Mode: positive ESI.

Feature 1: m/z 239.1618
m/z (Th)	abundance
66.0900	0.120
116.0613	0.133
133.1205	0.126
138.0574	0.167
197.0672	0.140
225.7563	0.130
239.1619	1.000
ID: Tentative composition C12H24NaO3+. This ion alone may not settle the call. Retention time: 2065 s.

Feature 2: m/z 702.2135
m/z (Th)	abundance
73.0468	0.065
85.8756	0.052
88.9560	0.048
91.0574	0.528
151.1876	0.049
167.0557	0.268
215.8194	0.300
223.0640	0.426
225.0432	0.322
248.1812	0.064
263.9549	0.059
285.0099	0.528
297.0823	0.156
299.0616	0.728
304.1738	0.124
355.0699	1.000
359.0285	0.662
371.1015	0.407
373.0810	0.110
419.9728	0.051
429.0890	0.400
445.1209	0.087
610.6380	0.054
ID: Likely siloxane background ion. Retention time: 1746 s.

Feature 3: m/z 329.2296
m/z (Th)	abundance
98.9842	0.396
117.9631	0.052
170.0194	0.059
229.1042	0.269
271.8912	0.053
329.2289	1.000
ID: Candidate ion formulas, none certain: C16H34NaO5+ (62% of fragment height). Retention time: 2071 s.

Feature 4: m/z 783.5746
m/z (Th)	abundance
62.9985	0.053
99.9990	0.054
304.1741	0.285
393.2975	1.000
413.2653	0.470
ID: Tentative composition C46H80NaO8+. Retention time: 1706 s.
Peak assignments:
  m/z 393.2975 C22H42NaO4+
  m/z 413.2653 C24H38NaO4+

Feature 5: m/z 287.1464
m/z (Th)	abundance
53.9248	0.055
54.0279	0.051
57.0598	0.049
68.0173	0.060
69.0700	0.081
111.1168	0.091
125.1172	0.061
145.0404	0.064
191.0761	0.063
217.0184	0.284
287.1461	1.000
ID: Small ions: 111.1168 C8H15+, 69.0700 C5H9+. Retention time: 1914 s.

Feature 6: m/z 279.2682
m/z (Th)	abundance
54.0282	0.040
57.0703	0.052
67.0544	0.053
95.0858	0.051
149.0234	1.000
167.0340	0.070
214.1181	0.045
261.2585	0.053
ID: Small ions: 95.0858 C7H11+, 67.0544 C5H7+, 57.0703 C4H9+. Retention time: 1757 s.

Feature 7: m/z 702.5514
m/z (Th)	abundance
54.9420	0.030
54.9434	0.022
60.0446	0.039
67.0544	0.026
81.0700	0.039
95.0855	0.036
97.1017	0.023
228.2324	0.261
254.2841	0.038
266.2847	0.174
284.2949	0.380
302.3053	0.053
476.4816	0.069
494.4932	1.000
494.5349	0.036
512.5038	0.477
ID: Likely formula C39H75NO9 ([M+H]+, ion C39H76NO9+). Class: Sphingolipids. Retention time: 2027 s.
Peak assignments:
  m/z 228.2324 C14H30NO+
  m/z 266.2847 C18H36N+
  m/z 284.2949 C18H38NO+
  m/z 302.3053 C18H40NO2+
  m/z 476.4816 C32H62NO+
  m/z 494.4932 C32H64NO2+
  m/z 512.5038 C32H66NO3+

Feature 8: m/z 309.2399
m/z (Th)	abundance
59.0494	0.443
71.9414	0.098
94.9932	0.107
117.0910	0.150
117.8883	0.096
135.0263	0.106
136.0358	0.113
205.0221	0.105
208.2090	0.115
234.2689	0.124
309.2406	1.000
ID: Ion formula C17H34NaO3+; adduct and structure open. This ion alone may not settle the call. Retention time: 1812 s.

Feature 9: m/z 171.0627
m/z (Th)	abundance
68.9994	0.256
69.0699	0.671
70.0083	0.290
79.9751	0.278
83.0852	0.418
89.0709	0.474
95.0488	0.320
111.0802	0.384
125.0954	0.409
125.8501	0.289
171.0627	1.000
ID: Tentative composition C6H12NaO4+. The call may need more than this one scan. Retention time: 1935 s.

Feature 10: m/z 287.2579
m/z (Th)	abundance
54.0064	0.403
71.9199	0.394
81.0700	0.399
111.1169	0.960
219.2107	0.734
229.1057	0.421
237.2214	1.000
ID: Likely formula C17H34O3 ([M+H]+, ion C17H35O3+). Class: Fatty Acyls. Retention time: 1809 s.
Peak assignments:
  m/z 81.0700 C6H9+
  m/z 111.1169 C8H15+
  m/z 219.2107 C16H27+
  m/z 237.2214 C16H29O+

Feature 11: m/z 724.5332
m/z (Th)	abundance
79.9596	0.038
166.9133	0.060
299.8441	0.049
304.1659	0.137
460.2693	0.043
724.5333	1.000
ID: Ion formula C39H75NNaO9+; adduct and structure open. This ion alone may not settle the call. Retention time: 2017 s.

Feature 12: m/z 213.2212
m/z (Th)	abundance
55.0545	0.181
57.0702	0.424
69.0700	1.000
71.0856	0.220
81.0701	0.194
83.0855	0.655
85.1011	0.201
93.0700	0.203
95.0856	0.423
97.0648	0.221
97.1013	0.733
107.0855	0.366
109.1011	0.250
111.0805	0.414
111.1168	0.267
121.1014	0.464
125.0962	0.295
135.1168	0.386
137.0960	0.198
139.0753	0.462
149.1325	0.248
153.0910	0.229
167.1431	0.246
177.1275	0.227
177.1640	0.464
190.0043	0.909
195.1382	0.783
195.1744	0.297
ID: Likely formula C14H28O ([M+H]+, ion C14H29O+). Retention time: 2151 s.

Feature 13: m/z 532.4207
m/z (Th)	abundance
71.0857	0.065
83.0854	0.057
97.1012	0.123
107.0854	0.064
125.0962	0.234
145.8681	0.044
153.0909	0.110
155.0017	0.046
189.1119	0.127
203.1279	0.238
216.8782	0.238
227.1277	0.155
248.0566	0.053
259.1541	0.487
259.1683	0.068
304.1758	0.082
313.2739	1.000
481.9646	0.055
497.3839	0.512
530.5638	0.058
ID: Likely formula C29H54O7 ([M+NH4]+, ion C29H58NO7+). Retention time: 1718 s.
Candidates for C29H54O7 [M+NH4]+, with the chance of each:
  CCCCCCCCCCCCCCCC(=O)OCC(CO)OC(=O)CCCCCCCC(=O)OC (in silico), p=0.05
  CCCCCCCCCCCCCCCC(=O)OC(CO)COC(=O)CCCCCCCC(=O)OC (in silico), p=0.05
  none of these, p=0.90
Peak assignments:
  m/z 71.0857 C5H11+
  m/z 83.0854 C6H11+
  m/z 97.1012 C7H13+
  m/z 107.0854 C8H11+
  m/z 125.0962 C8H13O+
  m/z 153.0909 C9H13O2+
  m/z 189.1119 C9H17O4+
  m/z 203.1279 C10H19O4+
  m/z 227.1277 C12H19O4+
  m/z 259.1541 C13H23O5+
  m/z 304.1758 C14H26NO6+
  m/z 313.2739 C19H37O3+
  m/z 497.3839 C29H53O6+

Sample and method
Listed for the study as a whole: Synechococcus, environmental samples
MS platform: Q Exactive HF
Study design: Interlaboratory comparison of LC-MS/MS analysis of marine dissolved organic matter (DOM) and an algae extract. Samples include an algae extract, a marine DOM sample, and mixtures of the two at different ratios, with QC mix and water blanks.
Preparation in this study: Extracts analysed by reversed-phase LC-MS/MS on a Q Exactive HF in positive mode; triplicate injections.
Material: algae extract
Method: positive mode LC-MS/MS, Q Exactive HF
Data set: DOM Interlab-LCMS 2021 - Lab24
Accession: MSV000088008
